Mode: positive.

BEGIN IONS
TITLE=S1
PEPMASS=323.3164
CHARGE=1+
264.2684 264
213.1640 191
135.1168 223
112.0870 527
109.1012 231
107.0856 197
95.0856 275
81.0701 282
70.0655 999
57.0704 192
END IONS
Fragments with one fitting formula: 112.0870 C5H10N3+, 109.1012 C8H13+, 95.0856 C7H11+, 81.0701 C6H9+, 70.0655 C4H8N+. Commonly read as 70.0655 (proline immonium), though other structures fit. Candidate ion formulas, none certain: C19H39N4+ 0.23. Observed at 321 s.

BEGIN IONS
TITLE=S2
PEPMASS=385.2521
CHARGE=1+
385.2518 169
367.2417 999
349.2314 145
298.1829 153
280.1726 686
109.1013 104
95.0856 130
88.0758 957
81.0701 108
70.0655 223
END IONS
Precursor loses H2O to 367.2417, 2 H2O to 349.2314. Fragment formulas: 367.2417 C20H35N2O2S+, 280.1726 C16H26NOS+, 88.0758 C4H10NO+, 70.0655 C4H8N+. [M+H]+ of C20H36N2O3S; best candidate, uncertain: Ibutilide, CCCCCCCN(CC)CCCC(O)c1ccc(NS(C)(=O)=O)cc1. Observed at 328 s.
Possible structures for C20H36N2O3S [M+H]+ (probability): Ibutilide, CCCCCCCN(CC)CCCC(O)c1ccc(NS(C)(=O)=O)cc1, p=0.56; other, p=0.44

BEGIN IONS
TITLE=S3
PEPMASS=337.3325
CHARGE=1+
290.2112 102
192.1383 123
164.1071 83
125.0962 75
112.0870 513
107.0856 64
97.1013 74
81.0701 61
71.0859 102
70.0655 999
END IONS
Fragments with one fitting formula: 112.0870 C5H10N3+, 107.0856 C8H11+, 97.1013 C7H13+, 71.0859 C5H11+, 70.0655 C4H8N+. Commonly read as 70.0655 (proline immonium), though other structures fit. Observed at 330 s.

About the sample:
Species: Homo sapiens
Instrument: Q Exactive
Extract: ethanol-water (9:1)
Method: C18 positive ESI, Q Exactive
Material: feces
Clinical group: healthy
Data set: Amerindians UrbanizationGradient
Repository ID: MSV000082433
